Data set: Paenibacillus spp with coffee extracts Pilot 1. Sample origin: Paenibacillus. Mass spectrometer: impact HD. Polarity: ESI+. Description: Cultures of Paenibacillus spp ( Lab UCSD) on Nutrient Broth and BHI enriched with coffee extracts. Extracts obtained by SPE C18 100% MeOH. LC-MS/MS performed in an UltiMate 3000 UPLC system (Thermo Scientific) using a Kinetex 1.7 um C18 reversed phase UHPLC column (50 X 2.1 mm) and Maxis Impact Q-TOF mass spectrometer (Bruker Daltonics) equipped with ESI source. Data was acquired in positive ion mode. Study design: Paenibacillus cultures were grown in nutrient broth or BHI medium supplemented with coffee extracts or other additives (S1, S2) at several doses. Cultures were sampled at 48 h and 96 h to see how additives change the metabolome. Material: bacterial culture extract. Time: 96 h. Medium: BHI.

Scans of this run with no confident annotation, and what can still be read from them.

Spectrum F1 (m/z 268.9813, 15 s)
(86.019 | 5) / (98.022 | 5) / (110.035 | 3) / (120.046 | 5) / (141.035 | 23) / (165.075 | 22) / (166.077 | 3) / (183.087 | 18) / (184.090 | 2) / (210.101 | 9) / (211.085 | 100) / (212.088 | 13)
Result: Reads as inorganic or metal-containing ion. A better scan would help confirm this.

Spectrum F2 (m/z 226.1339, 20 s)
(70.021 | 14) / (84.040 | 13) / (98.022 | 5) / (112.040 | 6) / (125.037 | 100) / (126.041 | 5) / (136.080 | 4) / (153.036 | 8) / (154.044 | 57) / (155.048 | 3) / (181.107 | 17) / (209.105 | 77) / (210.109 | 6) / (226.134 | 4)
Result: Best ion formula, uncertain: C14H16N3+. A better scan would help confirm this.

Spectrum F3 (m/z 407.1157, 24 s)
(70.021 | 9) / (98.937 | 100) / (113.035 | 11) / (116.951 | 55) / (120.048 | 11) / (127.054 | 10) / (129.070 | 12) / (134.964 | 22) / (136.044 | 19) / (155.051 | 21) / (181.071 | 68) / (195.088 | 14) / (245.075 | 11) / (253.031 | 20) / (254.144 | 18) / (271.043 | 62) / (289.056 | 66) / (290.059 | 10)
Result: Low-mass fragments fit 129.070 C10H9+, 127.054 C10H7+, 113.035 C4H5N2O2+.

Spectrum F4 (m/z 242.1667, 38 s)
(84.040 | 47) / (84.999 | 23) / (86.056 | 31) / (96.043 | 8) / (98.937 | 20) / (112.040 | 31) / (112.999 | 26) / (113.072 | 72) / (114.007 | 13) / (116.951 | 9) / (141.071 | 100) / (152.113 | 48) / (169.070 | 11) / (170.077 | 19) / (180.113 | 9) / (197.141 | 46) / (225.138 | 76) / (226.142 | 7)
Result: Mass differences fit NH3 to 225.138.

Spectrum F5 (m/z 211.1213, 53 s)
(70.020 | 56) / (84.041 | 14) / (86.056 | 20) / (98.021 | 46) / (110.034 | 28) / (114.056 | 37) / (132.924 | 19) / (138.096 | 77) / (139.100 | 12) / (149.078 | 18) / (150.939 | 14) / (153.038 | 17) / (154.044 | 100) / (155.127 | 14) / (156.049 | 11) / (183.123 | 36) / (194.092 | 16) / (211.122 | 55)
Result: Low-mass fragments fit 114.056 C5H8NO2+.

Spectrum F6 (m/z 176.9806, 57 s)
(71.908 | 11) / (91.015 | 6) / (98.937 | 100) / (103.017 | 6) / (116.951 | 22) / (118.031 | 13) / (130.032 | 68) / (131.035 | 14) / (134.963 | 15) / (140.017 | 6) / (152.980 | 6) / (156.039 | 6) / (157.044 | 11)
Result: Reads as inorganic or metal-containing ion. A better scan would help confirm this.

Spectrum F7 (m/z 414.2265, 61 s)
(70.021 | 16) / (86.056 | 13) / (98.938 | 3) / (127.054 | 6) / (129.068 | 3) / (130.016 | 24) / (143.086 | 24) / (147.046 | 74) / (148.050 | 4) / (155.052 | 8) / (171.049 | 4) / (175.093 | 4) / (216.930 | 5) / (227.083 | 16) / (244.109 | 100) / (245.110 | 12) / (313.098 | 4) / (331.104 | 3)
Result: Low-mass fragments fit 143.086 C11H11+, 127.054 C10H7+.

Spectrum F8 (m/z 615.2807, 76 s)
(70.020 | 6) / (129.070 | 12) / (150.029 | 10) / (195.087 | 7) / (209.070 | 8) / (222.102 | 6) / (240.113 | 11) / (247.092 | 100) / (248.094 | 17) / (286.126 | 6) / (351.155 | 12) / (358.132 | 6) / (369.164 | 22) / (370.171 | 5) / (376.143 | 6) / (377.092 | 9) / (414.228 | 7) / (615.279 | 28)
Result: Low-mass fragments fit 150.029 C6H4N3O2+, 129.070 C10H9+.

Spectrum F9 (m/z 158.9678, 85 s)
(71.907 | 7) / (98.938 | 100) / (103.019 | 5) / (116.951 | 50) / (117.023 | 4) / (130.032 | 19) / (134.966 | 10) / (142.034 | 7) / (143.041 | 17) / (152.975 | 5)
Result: Reads as inorganic or metal-containing ion.

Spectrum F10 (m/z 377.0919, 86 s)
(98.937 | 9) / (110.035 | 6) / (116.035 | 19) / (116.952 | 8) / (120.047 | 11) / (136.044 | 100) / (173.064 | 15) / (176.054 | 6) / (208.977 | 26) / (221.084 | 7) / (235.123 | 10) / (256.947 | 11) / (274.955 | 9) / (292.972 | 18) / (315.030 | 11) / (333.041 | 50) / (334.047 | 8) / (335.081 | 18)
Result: Mass differences fit C2H2O to 335.081. Low-mass fragments fit 116.035 C4H6NO3+.

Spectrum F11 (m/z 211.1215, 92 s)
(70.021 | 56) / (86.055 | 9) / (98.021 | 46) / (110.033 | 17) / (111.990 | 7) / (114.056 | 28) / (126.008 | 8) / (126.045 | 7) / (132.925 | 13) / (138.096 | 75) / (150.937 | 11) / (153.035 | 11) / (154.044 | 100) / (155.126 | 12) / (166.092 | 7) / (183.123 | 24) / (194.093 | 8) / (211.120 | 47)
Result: Low-mass fragments fit 114.056 C5H8NO2+.

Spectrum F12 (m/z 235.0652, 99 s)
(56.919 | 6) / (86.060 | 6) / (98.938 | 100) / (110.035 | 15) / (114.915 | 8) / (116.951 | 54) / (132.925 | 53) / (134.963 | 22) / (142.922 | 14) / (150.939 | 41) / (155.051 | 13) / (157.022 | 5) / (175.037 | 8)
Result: Reads as inorganic or metal-containing ion.

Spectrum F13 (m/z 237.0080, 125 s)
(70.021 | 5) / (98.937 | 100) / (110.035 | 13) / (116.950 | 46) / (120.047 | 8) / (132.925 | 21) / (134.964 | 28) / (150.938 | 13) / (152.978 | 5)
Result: Reads as inorganic or metal-containing ion.

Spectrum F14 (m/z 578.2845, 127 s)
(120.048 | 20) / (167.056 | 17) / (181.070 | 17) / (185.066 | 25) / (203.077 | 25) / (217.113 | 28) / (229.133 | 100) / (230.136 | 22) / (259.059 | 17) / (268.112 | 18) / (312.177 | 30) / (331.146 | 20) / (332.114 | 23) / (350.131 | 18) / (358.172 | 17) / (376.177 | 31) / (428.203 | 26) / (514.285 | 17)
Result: Formula candidates: C30H39F3N3O5+ (95% of fragment height).

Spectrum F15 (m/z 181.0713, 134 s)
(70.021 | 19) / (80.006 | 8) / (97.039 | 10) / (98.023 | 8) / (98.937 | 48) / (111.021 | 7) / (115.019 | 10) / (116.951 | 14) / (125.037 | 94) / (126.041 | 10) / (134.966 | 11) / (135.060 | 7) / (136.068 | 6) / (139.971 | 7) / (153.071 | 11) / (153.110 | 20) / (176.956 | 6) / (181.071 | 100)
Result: Low-mass fragments fit 97.039 C4H5N2O+.
